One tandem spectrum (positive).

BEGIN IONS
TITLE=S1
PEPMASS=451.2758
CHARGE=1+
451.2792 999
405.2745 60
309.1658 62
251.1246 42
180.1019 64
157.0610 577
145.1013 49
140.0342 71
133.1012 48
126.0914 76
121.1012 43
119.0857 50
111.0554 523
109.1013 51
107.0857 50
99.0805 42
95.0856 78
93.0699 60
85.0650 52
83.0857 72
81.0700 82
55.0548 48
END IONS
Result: Fragments with one fitting formula: 145.1013 C11H13+, 140.0342 C6H6NO3+, 133.1012 C10H13+, 119.0857 C9H11+, 111.0554 C5H7N2O+, 109.1013 C8H13+, 107.0857 C8H11+, 95.0856 C7H11+, 93.0699 C7H9+, 83.0857 C6H11+, 81.0700 C6H9+, 55.0548 C4H7+. Eluted at 3.7 min.

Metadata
Species: Homo sapiens
Instrument: Q Exactive
Preparation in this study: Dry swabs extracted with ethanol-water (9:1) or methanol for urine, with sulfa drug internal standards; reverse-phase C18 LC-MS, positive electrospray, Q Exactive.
Method: C18 positive ESI, Q Exactive
Material: feces
Extract: ethanol-water (9:1)
Clinical group: healthy
Data set: Amerindians UrbanizationGradient
